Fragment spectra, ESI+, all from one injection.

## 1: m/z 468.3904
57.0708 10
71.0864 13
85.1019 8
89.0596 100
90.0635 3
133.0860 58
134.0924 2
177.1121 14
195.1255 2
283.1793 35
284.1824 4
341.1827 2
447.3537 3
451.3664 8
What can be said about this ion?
Ion C24H54NO7+, likely [M+NH4]+ of C24H50O7; structure open. Likely class: Organooxygen compounds. Elutes at 325 s.
Peak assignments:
451.3664: C24H51O7+ loss of NH3
85.1019: C6H13+
71.0864: C5H11+
57.0708: C4H9+
Candidates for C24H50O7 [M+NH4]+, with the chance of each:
Hexaethylene glycol monododecyl ether, CCCCCCCCCCCCOCCOCCOCCOCCOCCOCCO (14%)
CCCCCCCCCCC(C)OCCOCCOCCOCCOCCOCCO (in silico) (10%)
CC(C)CC(C)CC(CC(C)C)OCCOCCOCCOCCOCCOCCO (5%)
something else (71%)

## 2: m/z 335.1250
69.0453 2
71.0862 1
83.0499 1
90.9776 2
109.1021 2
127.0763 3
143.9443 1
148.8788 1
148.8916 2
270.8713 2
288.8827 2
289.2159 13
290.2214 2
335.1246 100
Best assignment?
The ion is C19H20NaO4+. Another ion of the same compound would help confirm this. Elutes at 317 s.

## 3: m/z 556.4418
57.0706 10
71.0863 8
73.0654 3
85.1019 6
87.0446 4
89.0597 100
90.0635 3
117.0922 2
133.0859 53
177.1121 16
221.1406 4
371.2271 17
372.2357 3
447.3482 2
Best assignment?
[M+NH4]+ of C28H58O9; probably Octaethylene glycol monododecyl ether, CCCCCCCCCCCCOCCOCCOCCOCCOCCOCCOCCOCCO or a near isomer. Likely class: Organooxygen compounds. Elutes at 324 s.
Peak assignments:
371.2271: C16H35O9+ loss of C12H27N
177.1121: C8H17O4+
133.0859: C6H13O3+
89.0597: C4H9O2+
85.1019: C6H13+
71.0863: C5H11+
57.0706: C4H9+
Candidates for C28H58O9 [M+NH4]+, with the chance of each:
Octaethylene glycol monododecyl ether, CCCCCCCCCCCCOCCOCCOCCOCCOCCOCCOCCOCCO (73%)
something else (27%)

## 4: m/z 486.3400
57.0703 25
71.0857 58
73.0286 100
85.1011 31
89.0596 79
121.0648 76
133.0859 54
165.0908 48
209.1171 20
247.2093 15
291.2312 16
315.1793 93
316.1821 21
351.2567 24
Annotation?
Best ion formula, uncertain: C26H48NO7+. Elutes at 331 s.
Peak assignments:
315.1793: C16H27O6+ loss of C10H21NO
291.2312: C19H31O2+ loss of C7H17NO5
209.1171: C12H17O3+
165.0908: C10H13O2+
121.0648: C8H9O+
85.1011: C6H13+
73.0286: C3H5O2+
71.0857: C5H11+
57.0703: C4H9+

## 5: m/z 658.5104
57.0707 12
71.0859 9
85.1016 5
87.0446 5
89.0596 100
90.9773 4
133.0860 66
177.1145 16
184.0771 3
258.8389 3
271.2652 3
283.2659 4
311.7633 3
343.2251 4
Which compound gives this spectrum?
[M+NH4]+ of C33H68O11; a weak lead is C13-Alcohol-10-ethoxylate, CCCCCCCCCCCCCOCCOCCOCCOCCOCCOCCOCCOCCOCCOCCO or something close to it. Likely class: Organooxygen compounds. Elutes at 330 s.
Peak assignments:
133.0860: C6H13O3+
89.0596: C4H9O2+
87.0446: C4H7O2+
85.1016: C6H13+
71.0859: C5H11+
57.0707: C4H9+
Candidates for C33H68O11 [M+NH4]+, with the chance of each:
C13-Alcohol-10-ethoxylate, CCCCCCCCCCCCCOCCOCCOCCOCCOCCOCCOCCOCCOCCOCCO (38%)
CC(C)CCCCCCCCCCOCCOCCOCCOCCOCCOCCOCCOCCOCCOCCO (4%)
something else (58%)

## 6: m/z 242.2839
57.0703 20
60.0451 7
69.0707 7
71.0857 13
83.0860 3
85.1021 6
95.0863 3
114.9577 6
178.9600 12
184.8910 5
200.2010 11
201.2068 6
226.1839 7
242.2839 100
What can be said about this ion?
The ion is C16H36N+. Elutes at 323 s.

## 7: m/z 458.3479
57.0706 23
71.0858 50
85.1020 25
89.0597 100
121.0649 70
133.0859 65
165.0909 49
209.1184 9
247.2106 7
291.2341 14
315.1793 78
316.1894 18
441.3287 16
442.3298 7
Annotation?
[M+NH4]+ of C25H44O6; a weak lead is CCCCCCCCCc1ccc(OCCOCCOCCOCCOCCO)cc1 or something close to it. Elutes at 320 s.
Peak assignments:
315.1793: C16H27O6+ loss of C9H21N
209.1184: C12H17O3+
165.0909: C10H13O2+
121.0649: C8H9O+
85.1020: C6H13+
71.0858: C5H11+
57.0706: C4H9+
Candidates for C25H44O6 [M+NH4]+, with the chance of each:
CCCCCCC(C)(C)c1ccc(OCCOCCOCCOCCOCCO)cc1 (28%)
CCCCCCCCCc1ccc(OCCOCCOCCOCCOCCO)cc1 (14%)
something else (58%)

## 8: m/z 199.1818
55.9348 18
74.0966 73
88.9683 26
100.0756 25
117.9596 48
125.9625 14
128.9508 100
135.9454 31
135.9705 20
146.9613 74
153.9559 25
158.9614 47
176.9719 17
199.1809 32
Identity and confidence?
Best ion formula, uncertain: C11H23N2O+. This scan alone may not settle the call. Much of the strong signal is not assigned to this ion. Elutes at 321 s.

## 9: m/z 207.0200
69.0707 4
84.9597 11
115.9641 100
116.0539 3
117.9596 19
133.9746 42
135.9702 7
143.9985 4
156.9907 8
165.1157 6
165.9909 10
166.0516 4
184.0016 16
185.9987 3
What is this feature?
Reads as inorganic or metal-containing ion. This scan alone may not settle the call. Elutes at 333 s.

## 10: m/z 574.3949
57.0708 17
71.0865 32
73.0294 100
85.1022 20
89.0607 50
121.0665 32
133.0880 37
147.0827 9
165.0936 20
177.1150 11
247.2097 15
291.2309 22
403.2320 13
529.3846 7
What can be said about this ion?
Best ion formula, uncertain: C30H56NO9+. Elutes at 330 s.
Peak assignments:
403.2320: C20H35O8+ loss of C10H21NO
291.2309: C19H31O2+
89.0607: C4H9O2+
85.1022: C6H13+
73.0294: C3H5O2+
71.0865: C5H11+
57.0708: C4H9+

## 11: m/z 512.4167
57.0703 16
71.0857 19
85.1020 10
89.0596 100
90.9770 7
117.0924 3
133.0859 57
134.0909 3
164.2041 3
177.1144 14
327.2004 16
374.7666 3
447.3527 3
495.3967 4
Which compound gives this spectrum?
[M+NH4]+ of C26H54O8; a weak lead is Dodecylheptaglycol, CCCCCCCCCCCCOCCOCCOCCOCCOCCOCCOCCO or something close to it. Likely class: Organooxygen compounds. Elutes at 325 s.
Peak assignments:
327.2004: C14H31O8+ loss of C12H27N
133.0859: C6H13O3+
89.0596: C4H9O2+
85.1020: C6H13+
71.0857: C5H11+
57.0703: C4H9+
Candidates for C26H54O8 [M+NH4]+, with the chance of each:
Dodecylheptaglycol, CCCCCCCCCCCCOCCOCCOCCOCCOCCOCCOCCO (52%)
something else (48%)

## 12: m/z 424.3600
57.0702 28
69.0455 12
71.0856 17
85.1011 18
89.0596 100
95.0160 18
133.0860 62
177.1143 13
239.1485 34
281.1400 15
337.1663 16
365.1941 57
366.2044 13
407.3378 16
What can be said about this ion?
[M+NH4]+ of C22H46O6; probably Laureth-5, CCCCCCCCCCCCOCCOCCOCCOCCOCCO or a near isomer. Likely class: Organooxygen compounds. This scan alone may not settle the call. Elutes at 326 s.
Peak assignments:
407.3378: C22H47O6+ loss of NH3
239.1485: C10H23O6+ loss of C12H27N
85.1011: C6H13+
71.0856: C5H11+
57.0702: C4H9+
Candidates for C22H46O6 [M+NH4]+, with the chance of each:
Laureth-5, CCCCCCCCCCCCOCCOCCOCCOCCOCCO (44%)
CCCCCCCCCCC(C)OCCOCCOCCOCCOCCO (15%)
CCCCCCCCCC(CC)OCCOCCOCCOCCOCCO (8%)
CCCCCCCC(CCCC)OCCOCCOCCOCCOCCO (4%)
something else (29%)

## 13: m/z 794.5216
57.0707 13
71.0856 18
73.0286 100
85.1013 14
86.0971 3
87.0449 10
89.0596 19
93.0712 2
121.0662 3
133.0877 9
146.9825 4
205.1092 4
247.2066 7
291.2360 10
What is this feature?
Ion C40H76NO14+, likely [M+NH4]+ of C40H72O14; structure open. Elutes at 327 s.
Peak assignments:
247.2066: C17H27O+
89.0596: C4H9O2+
87.0449: C4H7O2+
85.1013: C6H13+
73.0286: C3H5O2+
71.0856: C5H11+
57.0707: C4H9+
Candidates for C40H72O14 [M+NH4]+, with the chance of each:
CCCCCCCCCc1ccc(OCCOCCOCCOCCOCCOCCOCCOCCOCCOCCOCCOCC(=O)OC)cc1 (12%)
CCCCCCCCCc1ccc(OCCOCCOCCOCCOCCOCCOCCOCCOCCOCCOCCOCCC(=O)O)cc1 (10%)
CCCCCCCCCc1ccc(OCCOCCOCCOCCOCCOCCOCCOCCOCCOCCOCCOCCOC=O)cc1 (in silico) (6%)
something else (72%)

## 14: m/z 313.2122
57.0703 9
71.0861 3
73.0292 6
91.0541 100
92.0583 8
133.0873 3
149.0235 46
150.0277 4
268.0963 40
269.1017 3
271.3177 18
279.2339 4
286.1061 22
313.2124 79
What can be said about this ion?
No confident formula. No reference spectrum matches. Elutes at 322 s.

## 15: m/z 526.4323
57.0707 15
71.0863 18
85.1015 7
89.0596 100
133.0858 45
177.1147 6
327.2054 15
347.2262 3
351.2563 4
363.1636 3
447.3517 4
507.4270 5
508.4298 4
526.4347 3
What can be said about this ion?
[M+NH4]+ of C27H56O8; a weak lead is CCCCCCCCCCCCCOCCOCCOCCOCCOCCOCCOCCO or something close to it. Likely class: Organooxygen compounds. Elutes at 332 s.
Peak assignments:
526.4347: C27H60NO8+ (precursor)
85.1015: C6H13+
71.0863: C5H11+
57.0707: C4H9+
Candidates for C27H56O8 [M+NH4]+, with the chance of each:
CCCCCCCCCCCCCOCCOCCOCCOCCOCCOCCOCCO (68%)
CC(C)CCCCCCCCCCOCCOCCOCCOCCOCCOCCOCCO (4%)
something else (28%)

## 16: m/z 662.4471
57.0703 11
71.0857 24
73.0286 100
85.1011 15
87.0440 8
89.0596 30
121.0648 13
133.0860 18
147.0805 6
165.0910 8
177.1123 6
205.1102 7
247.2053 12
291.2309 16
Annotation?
Ion C34H64NO11+, likely [M+NH4]+ of C34H60O11; structure open. Likely class: Benzene and substituted derivatives. Elutes at 328 s.
Peak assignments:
291.2309: C19H31O2+
247.2053: C17H27O+
177.1123: C8H17O4+
165.0910: C10H13O2+
147.0805: C10H11O+
133.0860: C6H13O3+
121.0648: C8H9O+
89.0596: C4H9O2+
87.0440: C4H7O2+
85.1011: C6H13+
73.0286: C3H5O2+
71.0857: C5H11+
57.0703: C4H9+
Candidates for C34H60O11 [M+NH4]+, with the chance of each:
CCCCCCCCCc1ccc(OCCOCCOCCOCCOCCOCCOCCOCCOCCOC=O)cc1 (in silico) (14%)
CCCCCCCCCc1ccc(OCCOCCOCCOCCOCCOCCOCCOCCOCCC(=O)O)cc1 (13%)
CCCCCCCCCc1ccc(OCCOCCOCCOCCOCCOCCOCCOCCOCC(=O)OC)cc1 (5%)
something else (68%)

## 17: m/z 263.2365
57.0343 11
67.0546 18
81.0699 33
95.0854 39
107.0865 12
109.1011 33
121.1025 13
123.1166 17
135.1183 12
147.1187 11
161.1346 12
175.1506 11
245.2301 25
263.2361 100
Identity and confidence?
The ion is C18H31O+. Likely class: Fatty Acyls. Elutes at 324 s.
Peak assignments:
263.2361: C18H31O+ (precursor)
123.1166: C9H15+ loss of C9H16O
121.1025: C9H13+ loss of C9H18O
109.1011: C8H13+ loss of C10H18O
107.0865: C8H11+ loss of C10H20O
95.0854: C7H11+ loss of C11H20O
81.0699: C6H9+ loss of C12H22O
67.0546: C5H7+ loss of C13H24O
57.0343: C3H5O+

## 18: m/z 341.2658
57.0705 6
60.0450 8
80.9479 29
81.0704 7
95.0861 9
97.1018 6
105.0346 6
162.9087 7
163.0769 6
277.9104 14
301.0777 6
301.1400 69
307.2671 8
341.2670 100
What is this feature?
The ion is C18H38NaO4+. Another ion of the same compound would help confirm this. Much of the strong signal is not assigned to this ion. Elutes at 328 s.

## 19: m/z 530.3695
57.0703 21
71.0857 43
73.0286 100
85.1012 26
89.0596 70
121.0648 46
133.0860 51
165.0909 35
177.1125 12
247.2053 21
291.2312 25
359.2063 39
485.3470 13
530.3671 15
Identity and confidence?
[M+NH4]+ of C28H48O8; a weak lead is CCCCCCCCc1ccc(OCCOCCOCCOCCOCCOCCOCC=O)cc1 or something close to it. Elutes at 330 s.
Peak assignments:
530.3671: C28H52NO8+ (precursor)
485.3470: C27H49O7+ loss of CH3NO
359.2063: C18H31O7+ loss of C10H21NO
291.2312: C19H31O2+
247.2053: C17H27O+
165.0909: C10H13O2+
121.0648: C8H9O+
85.1012: C6H13+
73.0286: C3H5O2+
71.0857: C5H11+
57.0703: C4H9+

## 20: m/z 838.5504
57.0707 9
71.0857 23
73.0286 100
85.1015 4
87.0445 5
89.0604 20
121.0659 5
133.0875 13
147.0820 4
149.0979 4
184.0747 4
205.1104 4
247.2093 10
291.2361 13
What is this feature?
[M+NH4]+ of C42H76O15; a weak lead is CCCCCCCCCc1ccc(OCCOCCOCCOCCOCCOCCOCCOCCOCCOCCOCCOCCOCC(=O)OC)cc1 or something close to it. Elutes at 326 s.
Peak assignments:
184.0747: C12H10NO+
121.0659: C8H9O+
89.0604: C4H9O2+
87.0445: C4H7O2+
73.0286: C3H5O2+
71.0857: C5H11+
57.0707: C4H9+
Candidates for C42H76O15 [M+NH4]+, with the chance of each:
CCCCCCCCCc1ccc(OCCOCCOCCOCCOCCOCCOCCOCCOCCOCCOCCOCCOCCC(=O)O)cc1 (20%)
CCCCCCCCCc1ccc(OCCOCCOCCOCCOCCOCCOCCOCCOCCOCCOCCOCCOCCOC=O)cc1 (in silico) (13%)
CCCCCCCCCc1ccc(OCCOCCOCCOCCOCCOCCOCCOCCOCCOCCOCCOCCOCC(=O)OC)cc1 (5%)
something else (62%)

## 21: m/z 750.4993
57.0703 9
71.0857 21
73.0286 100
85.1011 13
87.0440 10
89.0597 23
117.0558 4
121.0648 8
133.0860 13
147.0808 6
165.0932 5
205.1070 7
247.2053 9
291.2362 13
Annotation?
Ion C38H72NO13+, likely [M+NH4]+ of C38H68O13; structure open. Likely class: Phenol ethers. Elutes at 327 s.
Peak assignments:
247.2053: C17H27O+
205.1070: C9H17O5+
147.0808: C10H11O+
133.0860: C6H13O3+
121.0648: C8H9O+
117.0558: C5H9O3+
89.0597: C4H9O2+
87.0440: C4H7O2+
85.1011: C6H13+
73.0286: C3H5O2+
71.0857: C5H11+
57.0703: C4H9+
Candidates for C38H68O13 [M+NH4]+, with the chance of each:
CCCCCCCCCc1ccc(OCCOCCOCCOCCOCCOCCOCCOCCOCCOCCOCCC(=O)O)cc1 (13%)
CCCCCCCCCc1ccc(OCCOCCOCCOCCOCCOCCOCCOCCOCCOCCOCC(=O)OC)cc1 (10%)
CCCCCCCCCc1ccc(OCCOCCOCCOCCOCCOCCOCCOCCOCCOCCOCCOC=O)cc1 (in silico) (10%)
something else (67%)

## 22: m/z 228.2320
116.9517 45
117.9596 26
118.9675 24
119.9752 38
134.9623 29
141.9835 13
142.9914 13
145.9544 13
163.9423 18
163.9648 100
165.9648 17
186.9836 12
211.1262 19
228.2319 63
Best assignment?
Reads as inorganic or metal-containing ion. Elutes at 322 s.

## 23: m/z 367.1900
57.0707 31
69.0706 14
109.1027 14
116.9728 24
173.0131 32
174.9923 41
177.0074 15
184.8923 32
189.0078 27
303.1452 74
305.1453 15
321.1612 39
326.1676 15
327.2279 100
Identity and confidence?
No confident formula. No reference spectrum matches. Elutes at 332 s.

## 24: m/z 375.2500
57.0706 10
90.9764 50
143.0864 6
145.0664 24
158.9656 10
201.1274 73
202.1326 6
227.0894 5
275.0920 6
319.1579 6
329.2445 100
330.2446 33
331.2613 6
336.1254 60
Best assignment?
Losses from the precursor: CH2O2 to 329.2445. No confident formula. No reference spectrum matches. Elutes at 329 s.

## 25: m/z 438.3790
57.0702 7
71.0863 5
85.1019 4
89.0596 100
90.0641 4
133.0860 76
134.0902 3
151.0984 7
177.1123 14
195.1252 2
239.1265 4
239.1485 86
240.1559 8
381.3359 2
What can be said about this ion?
Ion C23H52NO6+, likely [M+NH4]+ of C23H48O6; structure open. Likely class: Organooxygen compounds. Elutes at 332 s.
Peak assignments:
239.1485: C10H23O6+ loss of C13H29N
85.1019: C6H13+
71.0863: C5H11+
57.0702: C4H9+
Candidates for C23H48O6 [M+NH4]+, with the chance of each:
2-[2-[2-[2-(2-tridecoxyethoxy)ethoxy]ethoxy]ethoxy]ethanol, CCCCCCCCCCCCCOCCOCCOCCOCCOCCO (20%)
CCCCCCCCCCCC(C)OCCOCCOCCOCCOCCO (in silico) (11%)
something else (69%)

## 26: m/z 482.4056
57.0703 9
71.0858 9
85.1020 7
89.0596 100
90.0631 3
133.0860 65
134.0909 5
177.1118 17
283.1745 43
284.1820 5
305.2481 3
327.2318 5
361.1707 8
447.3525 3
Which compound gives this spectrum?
Ion C25H56NO7+, likely [M+NH4]+ of C25H52O7; structure open. Likely class: Organooxygen compounds. Elutes at 332 s.
Peak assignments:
283.1745: C12H27O7+ loss of C13H29N
85.1020: C6H13+
71.0858: C5H11+
57.0703: C4H9+
Candidates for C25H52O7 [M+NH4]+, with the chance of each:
CCCCCCCCCCCCCOCCOCCOCCOCCOCCOCCO (27%)
CCCCCCCCCCCC(C)OCCOCCOCCOCCOCCOCCO (in silico) (8%)
something else (65%)

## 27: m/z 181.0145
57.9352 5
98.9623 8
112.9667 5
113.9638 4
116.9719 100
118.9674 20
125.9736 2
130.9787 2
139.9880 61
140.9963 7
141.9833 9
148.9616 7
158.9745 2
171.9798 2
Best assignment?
Reads as inorganic or metal-containing ion. Elutes at 322 s.

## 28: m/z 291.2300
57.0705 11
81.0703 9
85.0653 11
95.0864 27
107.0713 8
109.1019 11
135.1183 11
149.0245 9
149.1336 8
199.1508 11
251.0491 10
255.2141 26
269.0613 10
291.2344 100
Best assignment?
Best ion formula, uncertain: C19H31O2+. Elutes at 329 s.

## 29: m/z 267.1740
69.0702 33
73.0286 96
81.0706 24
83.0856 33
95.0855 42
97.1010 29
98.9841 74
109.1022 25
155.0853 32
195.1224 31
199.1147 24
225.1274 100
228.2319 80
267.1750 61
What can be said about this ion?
Best ion formula, uncertain: C19H23O+. Elutes at 320 s.

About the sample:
Acquired on: Q Exactive
Run details: run type: blank; method: C18 RP-UHPLC, positive mode, Q Exactive
Data set: ONR HumanStudy
